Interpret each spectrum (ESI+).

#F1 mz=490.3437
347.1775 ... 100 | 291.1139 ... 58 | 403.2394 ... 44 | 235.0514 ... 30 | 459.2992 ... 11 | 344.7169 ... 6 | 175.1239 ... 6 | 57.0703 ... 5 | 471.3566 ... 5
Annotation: Tentative composition C29H49NO3P+. This ion alone may not settle the call. Retention time: 9.1 min.

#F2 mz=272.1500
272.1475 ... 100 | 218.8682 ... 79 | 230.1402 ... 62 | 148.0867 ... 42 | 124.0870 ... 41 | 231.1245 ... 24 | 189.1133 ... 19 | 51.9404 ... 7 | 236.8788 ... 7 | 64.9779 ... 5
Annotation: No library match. Formula: undetermined. Mass differences fit C2H2O to 230.1402. By mass alone: 148.0867 C8H10N3+, 124.0870 C6H10N3+. Retention time: 11.8 min.

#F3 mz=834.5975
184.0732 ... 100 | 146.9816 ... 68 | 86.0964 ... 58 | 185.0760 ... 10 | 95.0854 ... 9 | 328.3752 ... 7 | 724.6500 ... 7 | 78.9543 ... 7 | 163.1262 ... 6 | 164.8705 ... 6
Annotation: Tentative composition C46H86NNaO8P+. Class: Glycerophospholipids. Retention time: 8.3 min.

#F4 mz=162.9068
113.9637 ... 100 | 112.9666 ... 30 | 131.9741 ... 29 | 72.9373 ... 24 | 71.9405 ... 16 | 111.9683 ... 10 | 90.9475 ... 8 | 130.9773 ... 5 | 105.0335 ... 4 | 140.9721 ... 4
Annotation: Likely inorganic or metal-containing ion. Retention time: 8.2 min.

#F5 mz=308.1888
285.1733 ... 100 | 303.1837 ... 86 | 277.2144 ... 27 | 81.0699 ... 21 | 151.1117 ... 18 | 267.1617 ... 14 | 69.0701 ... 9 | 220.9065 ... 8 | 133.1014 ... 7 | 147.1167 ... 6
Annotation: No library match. Formula: undetermined. By mass alone: 147.1167 C11H15+, 133.1014 C10H13+, 81.0699 C6H9+, 69.0701 C5H9+. Retention time: 7.5 min.

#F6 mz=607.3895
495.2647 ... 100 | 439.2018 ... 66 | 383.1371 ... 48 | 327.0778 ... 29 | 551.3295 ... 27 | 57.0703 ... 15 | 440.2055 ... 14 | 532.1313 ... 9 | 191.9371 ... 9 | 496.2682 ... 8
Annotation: Likely formula C38H55O4P ([M+H]+, ion C38H56O4P+). This scan alone may not settle the call. Retention time: 10.6 min.
Chance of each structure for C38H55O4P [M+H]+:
- CC(C)(C)c1ccc(OP(=O)(Oc2ccc(C(C)(C)C)cc2C(C)(C)C)Oc2ccc(C(C)(C)C)cc2C(C)(C)C)cc1 (in silico) 0.13
- (2-tert-butylphenyl) bis(2,4-ditert-butylphenyl) phosphate, CC(C)(C)c1ccc(OP(=O)(Oc2ccccc2C(C)(C)C)Oc2ccc(C(C)(C)C)cc2C(C)(C)C)c(C(C)(C)C)c1 0.03
- none of these 0.84

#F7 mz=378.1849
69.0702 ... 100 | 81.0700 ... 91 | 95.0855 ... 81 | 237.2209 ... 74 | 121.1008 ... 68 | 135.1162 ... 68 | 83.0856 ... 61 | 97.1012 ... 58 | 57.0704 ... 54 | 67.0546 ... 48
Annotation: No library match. Ranked ion formulas (unconfirmed): C27H24NO+ (score 0.45, explains 76%). By mass alone: 135.1162 C10H15+, 121.1008 C9H13+, 97.1012 C7H13+, 95.0855 C7H11+, 83.0856 C6H11+, 81.0700 C6H9+, 69.0702 C5H9+, 57.0704 C4H9+. Retention time: 7.2 min.

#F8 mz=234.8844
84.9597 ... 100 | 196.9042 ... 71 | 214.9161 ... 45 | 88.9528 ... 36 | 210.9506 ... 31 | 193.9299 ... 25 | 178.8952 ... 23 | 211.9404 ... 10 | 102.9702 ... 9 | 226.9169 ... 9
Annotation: Likely inorganic or metal-containing ion. Retention time: 11.9 min.

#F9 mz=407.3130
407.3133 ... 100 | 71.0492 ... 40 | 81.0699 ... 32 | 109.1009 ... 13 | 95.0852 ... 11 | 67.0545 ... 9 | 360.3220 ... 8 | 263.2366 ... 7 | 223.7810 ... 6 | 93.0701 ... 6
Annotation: Tentative composition C25H43O4+. This scan alone may not settle the call. Retention time: 8.5 min.

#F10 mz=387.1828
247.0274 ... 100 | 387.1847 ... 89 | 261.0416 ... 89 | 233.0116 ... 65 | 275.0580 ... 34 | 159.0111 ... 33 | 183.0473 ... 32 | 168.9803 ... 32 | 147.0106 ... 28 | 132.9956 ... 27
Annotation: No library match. Ranked ion formulas (unconfirmed): C19H31O6S+ (score 0.82, explains 92%). Retention time: 7.2 min.

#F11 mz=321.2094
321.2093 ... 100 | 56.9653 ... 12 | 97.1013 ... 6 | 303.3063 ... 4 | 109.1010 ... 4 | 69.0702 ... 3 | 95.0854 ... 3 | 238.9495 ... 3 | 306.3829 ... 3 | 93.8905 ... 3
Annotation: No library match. Formula: undetermined. By mass alone: 109.1010 C8H13+, 97.1013 C7H13+, 95.0854 C7H11+, 69.0702 C5H9+. Retention time: 8.3 min.

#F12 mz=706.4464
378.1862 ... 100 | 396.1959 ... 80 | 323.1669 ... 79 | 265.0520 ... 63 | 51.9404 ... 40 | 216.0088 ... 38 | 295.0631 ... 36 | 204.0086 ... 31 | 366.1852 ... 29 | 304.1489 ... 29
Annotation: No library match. Formula: undetermined. Retention time: 7.2 min.

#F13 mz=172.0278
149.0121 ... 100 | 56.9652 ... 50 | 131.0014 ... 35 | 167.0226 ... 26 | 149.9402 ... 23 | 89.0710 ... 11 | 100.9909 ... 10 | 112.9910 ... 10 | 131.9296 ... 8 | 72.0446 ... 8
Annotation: Probably not a sample metabolite as such: calcium adduct ion, CaC6H9N2Na+. Retention time: 7.2 min.

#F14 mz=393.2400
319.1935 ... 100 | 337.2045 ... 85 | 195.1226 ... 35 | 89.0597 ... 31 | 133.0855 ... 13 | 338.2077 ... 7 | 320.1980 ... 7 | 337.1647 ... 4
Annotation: The ion is C21H38KO4+. This ion alone may not settle the call. Much of the strong signal is not assigned to this ion. Retention time: 7.4 min.

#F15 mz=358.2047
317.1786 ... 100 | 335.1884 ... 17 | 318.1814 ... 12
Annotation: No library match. Ranked ion formulas (unconfirmed): C18H32NO4S+ (score 0.16, explains 45%). Retention time: 7.5 min.

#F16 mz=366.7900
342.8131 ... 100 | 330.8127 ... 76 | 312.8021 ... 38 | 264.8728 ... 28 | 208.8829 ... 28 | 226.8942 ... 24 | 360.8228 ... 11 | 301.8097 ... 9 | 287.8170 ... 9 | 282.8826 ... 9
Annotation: Likely inorganic or metal-containing ion. Retention time: 12.2 min.

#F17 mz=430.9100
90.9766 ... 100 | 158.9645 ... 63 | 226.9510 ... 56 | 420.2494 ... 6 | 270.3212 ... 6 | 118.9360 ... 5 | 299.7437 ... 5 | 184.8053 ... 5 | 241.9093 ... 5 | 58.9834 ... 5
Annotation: Likely inorganic or metal-containing ion. Retention time: 11.2 min.

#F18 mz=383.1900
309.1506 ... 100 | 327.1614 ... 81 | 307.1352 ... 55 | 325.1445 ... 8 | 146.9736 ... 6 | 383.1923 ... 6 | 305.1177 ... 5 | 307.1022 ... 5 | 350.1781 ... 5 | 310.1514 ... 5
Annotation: Probably not a sample metabolite as such: iron adduct ion, FeC14H37N3O3S+. Retention time: 7.1 min.

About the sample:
Sample origin: Mus musculus
Acquired on: Q Exactive
Preparation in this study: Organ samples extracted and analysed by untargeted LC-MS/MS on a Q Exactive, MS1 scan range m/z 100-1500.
This injection: material: trachea; sex: female
Dataset: ABX 3D Mouse Plates 22-28
